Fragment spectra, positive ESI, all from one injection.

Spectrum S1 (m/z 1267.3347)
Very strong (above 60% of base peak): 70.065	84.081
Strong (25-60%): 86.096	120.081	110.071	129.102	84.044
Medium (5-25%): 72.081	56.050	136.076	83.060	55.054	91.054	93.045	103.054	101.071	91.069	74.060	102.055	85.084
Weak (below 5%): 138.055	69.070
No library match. No formula scored well. Small ions: 136.076 C8H10NO+, 129.102 C6H13N2O+, 120.081 C8H10N+, 110.071 C5H8N3+, 103.054 C8H7+, 102.055 C4H8NO2+, 101.071 C4H9N2O+, 93.045 C5H5N2+, 91.054 C7H7+, 86.096 C5H12N+, 84.081 C5H10N+, 84.044 C4H6NO+, 83.060 C4H7N2+, 74.060 C3H8NO+, 72.081 C4H10N+, 70.065 C4H8N+, 56.050 C3H6N+, 55.054 C4H7+. Retention 321 s.

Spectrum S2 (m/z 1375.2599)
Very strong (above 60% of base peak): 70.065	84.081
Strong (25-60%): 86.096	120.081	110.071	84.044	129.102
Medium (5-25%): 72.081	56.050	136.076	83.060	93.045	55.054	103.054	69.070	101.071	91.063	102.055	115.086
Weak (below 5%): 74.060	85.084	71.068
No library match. No formula scored well. Small ions: 136.076 C8H10NO+, 129.102 C6H13N2O+, 120.081 C8H10N+, 115.086 C5H11N2O+, 110.071 C5H8N3+, 103.054 C8H7+, 102.055 C4H8NO2+, 101.071 C4H9N2O+, 93.045 C5H5N2+, 86.096 C5H12N+, 84.081 C5H10N+, 84.044 C4H6NO+, 83.060 C4H7N2+, 72.081 C4H10N+, 70.065 C4H8N+, 69.070 C5H9+, 56.050 C3H6N+, 55.054 C4H7+. Retention 322 s.

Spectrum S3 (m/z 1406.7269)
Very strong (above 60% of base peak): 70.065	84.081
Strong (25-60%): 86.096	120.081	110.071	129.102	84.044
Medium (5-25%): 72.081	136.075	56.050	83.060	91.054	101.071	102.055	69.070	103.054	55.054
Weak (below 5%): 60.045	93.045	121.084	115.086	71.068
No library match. No formula scored well. Small ions: 136.075 C8H10NO+, 129.102 C6H13N2O+, 120.081 C8H10N+, 110.071 C5H8N3+, 103.054 C8H7+, 102.055 C4H8NO2+, 101.071 C4H9N2O+, 91.054 C7H7+, 86.096 C5H12N+, 84.081 C5H10N+, 84.044 C4H6NO+, 83.060 C4H7N2+, 72.081 C4H10N+, 70.065 C4H8N+, 69.070 C5H9+, 56.050 C3H6N+, 55.054 C4H7+. Retention 322 s.

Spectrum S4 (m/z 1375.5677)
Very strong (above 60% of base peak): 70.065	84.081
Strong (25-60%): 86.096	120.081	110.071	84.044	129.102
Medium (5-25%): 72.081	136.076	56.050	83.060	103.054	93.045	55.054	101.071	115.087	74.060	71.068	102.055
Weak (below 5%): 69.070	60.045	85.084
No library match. No formula scored well. Small ions: 136.076 C8H10NO+, 129.102 C6H13N2O+, 120.081 C8H10N+, 115.087 C5H11N2O+, 110.071 C5H8N3+, 103.054 C8H7+, 102.055 C4H8NO2+, 101.071 C4H9N2O+, 93.045 C5H5N2+, 86.096 C5H12N+, 84.081 C5H10N+, 84.044 C4H6NO+, 83.060 C4H7N2+, 74.060 C3H8NO+, 72.081 C4H10N+, 70.065 C4H8N+, 56.050 C3H6N+, 55.054 C4H7+. Retention 323 s.

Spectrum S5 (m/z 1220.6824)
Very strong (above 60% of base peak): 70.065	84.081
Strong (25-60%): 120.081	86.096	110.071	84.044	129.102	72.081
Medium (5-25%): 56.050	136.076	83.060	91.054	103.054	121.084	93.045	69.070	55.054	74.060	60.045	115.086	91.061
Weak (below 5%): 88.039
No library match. No formula scored well. Small ions: 136.076 C8H10NO+, 129.102 C6H13N2O+, 120.081 C8H10N+, 115.086 C5H11N2O+, 110.071 C5H8N3+, 103.054 C8H7+, 93.045 C5H5N2+, 91.054 C7H7+, 86.096 C5H12N+, 84.081 C5H10N+, 84.044 C4H6NO+, 83.060 C4H7N2+, 74.060 C3H8NO+, 72.081 C4H10N+, 70.065 C4H8N+, 69.070 C5H9+, 60.045 C2H6NO+, 56.050 C3H6N+, 55.054 C4H7+. Retention 323 s.

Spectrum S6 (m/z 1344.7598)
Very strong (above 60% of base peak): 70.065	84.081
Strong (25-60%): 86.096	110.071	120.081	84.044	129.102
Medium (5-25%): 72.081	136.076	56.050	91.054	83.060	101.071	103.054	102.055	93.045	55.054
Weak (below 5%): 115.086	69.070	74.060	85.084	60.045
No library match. No formula scored well. Small ions: 136.076 C8H10NO+, 129.102 C6H13N2O+, 120.081 C8H10N+, 110.071 C5H8N3+, 103.054 C8H7+, 102.055 C4H8NO2+, 101.071 C4H9N2O+, 93.045 C5H5N2+, 91.054 C7H7+, 86.096 C5H12N+, 84.081 C5H10N+, 84.044 C4H6NO+, 83.060 C4H7N2+, 72.081 C4H10N+, 70.065 C4H8N+, 56.050 C3H6N+, 55.054 C4H7+. Retention 323 s.

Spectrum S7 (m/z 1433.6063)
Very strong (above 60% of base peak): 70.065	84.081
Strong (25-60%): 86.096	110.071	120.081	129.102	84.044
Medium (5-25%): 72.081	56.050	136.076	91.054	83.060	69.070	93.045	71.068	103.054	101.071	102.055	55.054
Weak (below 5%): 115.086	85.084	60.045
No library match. No formula scored well. Small ions: 136.076 C8H10NO+, 129.102 C6H13N2O+, 120.081 C8H10N+, 110.071 C5H8N3+, 103.054 C8H7+, 102.055 C4H8NO2+, 101.071 C4H9N2O+, 93.045 C5H5N2+, 91.054 C7H7+, 86.096 C5H12N+, 84.081 C5H10N+, 84.044 C4H6NO+, 83.060 C4H7N2+, 72.081 C4H10N+, 70.065 C4H8N+, 69.070 C5H9+, 56.050 C3H6N+, 55.054 C4H7+. Retention 324 s.

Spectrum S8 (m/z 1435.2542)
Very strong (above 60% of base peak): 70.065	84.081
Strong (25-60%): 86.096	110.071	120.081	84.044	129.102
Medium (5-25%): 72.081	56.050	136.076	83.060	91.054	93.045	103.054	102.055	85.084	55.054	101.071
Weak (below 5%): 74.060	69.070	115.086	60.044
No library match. No formula scored well. Small ions: 136.076 C8H10NO+, 129.102 C6H13N2O+, 120.081 C8H10N+, 110.071 C5H8N3+, 103.054 C8H7+, 102.055 C4H8NO2+, 101.071 C4H9N2O+, 93.045 C5H5N2+, 91.054 C7H7+, 86.096 C5H12N+, 84.081 C5H10N+, 84.044 C4H6NO+, 83.060 C4H7N2+, 72.081 C4H10N+, 70.065 C4H8N+, 56.050 C3H6N+, 55.054 C4H7+. Retention 324 s.

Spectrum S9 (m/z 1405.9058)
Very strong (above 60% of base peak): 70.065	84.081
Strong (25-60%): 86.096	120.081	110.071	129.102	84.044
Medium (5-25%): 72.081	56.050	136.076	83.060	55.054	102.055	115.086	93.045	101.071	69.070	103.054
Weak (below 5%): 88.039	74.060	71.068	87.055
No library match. No formula scored well. Small ions: 136.076 C8H10NO+, 129.102 C6H13N2O+, 120.081 C8H10N+, 115.086 C5H11N2O+, 110.071 C5H8N3+, 103.054 C8H7+, 102.055 C4H8NO2+, 101.071 C4H9N2O+, 93.045 C5H5N2+, 86.096 C5H12N+, 84.081 C5H10N+, 84.044 C4H6NO+, 83.060 C4H7N2+, 72.081 C4H10N+, 70.065 C4H8N+, 69.070 C5H9+, 56.050 C3H6N+, 55.054 C4H7+. Retention 324 s.

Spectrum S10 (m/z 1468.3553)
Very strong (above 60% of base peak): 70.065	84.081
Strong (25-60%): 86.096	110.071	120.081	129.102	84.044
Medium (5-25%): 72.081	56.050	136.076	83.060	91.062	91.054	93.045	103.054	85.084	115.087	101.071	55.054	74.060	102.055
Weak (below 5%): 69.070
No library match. No formula scored well. Small ions: 136.076 C8H10NO+, 129.102 C6H13N2O+, 120.081 C8H10N+, 115.087 C5H11N2O+, 110.071 C5H8N3+, 103.054 C8H7+, 102.055 C4H8NO2+, 101.071 C4H9N2O+, 93.045 C5H5N2+, 91.054 C7H7+, 86.096 C5H12N+, 84.081 C5H10N+, 84.044 C4H6NO+, 83.060 C4H7N2+, 74.060 C3H8NO+, 72.081 C4H10N+, 70.065 C4H8N+, 56.050 C3H6N+, 55.054 C4H7+. Retention 325 s.

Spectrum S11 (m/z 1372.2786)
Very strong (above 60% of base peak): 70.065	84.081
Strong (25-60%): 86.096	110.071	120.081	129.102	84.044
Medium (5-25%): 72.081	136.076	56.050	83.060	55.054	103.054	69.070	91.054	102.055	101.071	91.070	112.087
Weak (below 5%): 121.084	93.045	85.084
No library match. No formula scored well. Small ions: 136.076 C8H10NO+, 129.102 C6H13N2O+, 120.081 C8H10N+, 112.087 C5H10N3+, 110.071 C5H8N3+, 103.054 C8H7+, 102.055 C4H8NO2+, 101.071 C4H9N2O+, 91.054 C7H7+, 86.096 C5H12N+, 84.081 C5H10N+, 84.044 C4H6NO+, 83.060 C4H7N2+, 72.081 C4H10N+, 70.065 C4H8N+, 69.070 C5H9+, 56.050 C3H6N+, 55.054 C4H7+. Retention 325 s.

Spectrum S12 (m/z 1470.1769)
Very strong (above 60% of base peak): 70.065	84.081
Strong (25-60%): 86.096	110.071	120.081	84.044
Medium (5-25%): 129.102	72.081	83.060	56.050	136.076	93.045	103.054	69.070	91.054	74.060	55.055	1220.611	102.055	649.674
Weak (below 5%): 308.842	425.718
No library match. No formula scored well. Small ions: 136.076 C8H10NO+, 129.102 C6H13N2O+, 120.081 C8H10N+, 110.071 C5H8N3+, 103.054 C8H7+, 102.055 C4H8NO2+, 93.045 C5H5N2+, 91.054 C7H7+, 86.096 C5H12N+, 84.081 C5H10N+, 84.044 C4H6NO+, 83.060 C4H7N2+, 74.060 C3H8NO+, 72.081 C4H10N+, 70.065 C4H8N+, 69.070 C5H9+, 56.050 C3H6N+, 55.055 C4H7+. Retention 325 s.

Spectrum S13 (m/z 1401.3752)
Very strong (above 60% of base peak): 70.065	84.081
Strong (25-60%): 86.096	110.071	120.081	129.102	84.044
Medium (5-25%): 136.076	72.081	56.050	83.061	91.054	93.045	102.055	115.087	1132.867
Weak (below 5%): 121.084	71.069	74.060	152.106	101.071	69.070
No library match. No formula scored well. Small ions: 136.076 C8H10NO+, 129.102 C6H13N2O+, 120.081 C8H10N+, 110.071 C5H8N3+, 102.055 C4H8NO2+, 93.045 C5H5N2+, 91.054 C7H7+, 86.096 C5H12N+, 84.081 C5H10N+, 84.044 C4H6NO+, 83.061 C4H7N2+, 72.081 C4H10N+, 70.065 C4H8N+, 56.050 C3H6N+. Retention 325 s.

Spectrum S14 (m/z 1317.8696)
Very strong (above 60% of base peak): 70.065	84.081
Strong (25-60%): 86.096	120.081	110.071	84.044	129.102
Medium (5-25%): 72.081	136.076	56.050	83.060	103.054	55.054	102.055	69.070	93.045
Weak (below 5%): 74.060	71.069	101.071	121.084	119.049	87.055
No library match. No formula scored well. Small ions: 136.076 C8H10NO+, 129.102 C6H13N2O+, 120.081 C8H10N+, 110.071 C5H8N3+, 103.054 C8H7+, 102.055 C4H8NO2+, 93.045 C5H5N2+, 86.096 C5H12N+, 84.081 C5H10N+, 84.044 C4H6NO+, 83.060 C4H7N2+, 72.081 C4H10N+, 70.065 C4H8N+, 69.070 C5H9+, 56.050 C3H6N+, 55.054 C4H7+. Retention 326 s.

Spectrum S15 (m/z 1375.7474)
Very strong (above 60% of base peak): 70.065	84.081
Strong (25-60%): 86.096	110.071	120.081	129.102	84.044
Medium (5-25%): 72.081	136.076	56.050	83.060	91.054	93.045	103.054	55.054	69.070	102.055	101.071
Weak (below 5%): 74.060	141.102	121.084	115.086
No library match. No formula scored well. Small ions: 136.076 C8H10NO+, 129.102 C6H13N2O+, 120.081 C8H10N+, 110.071 C5H8N3+, 103.054 C8H7+, 102.055 C4H8NO2+, 101.071 C4H9N2O+, 93.045 C5H5N2+, 91.054 C7H7+, 86.096 C5H12N+, 84.081 C5H10N+, 84.044 C4H6NO+, 83.060 C4H7N2+, 72.081 C4H10N+, 70.065 C4H8N+, 69.070 C5H9+, 56.050 C3H6N+, 55.054 C4H7+. Retention 328 s.

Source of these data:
Species: Mus musculus
Acquired on: Q Exactive
Preparation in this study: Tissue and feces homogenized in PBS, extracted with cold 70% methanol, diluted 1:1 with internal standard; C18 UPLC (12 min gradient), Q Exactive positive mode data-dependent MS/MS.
Extract: 70% methanol
Genotype: Baat knockout
Material: blood serum
Project: BAAT knockout mouse metabolome
Keywords: Mouse, bile acid, BAAT
MassIVE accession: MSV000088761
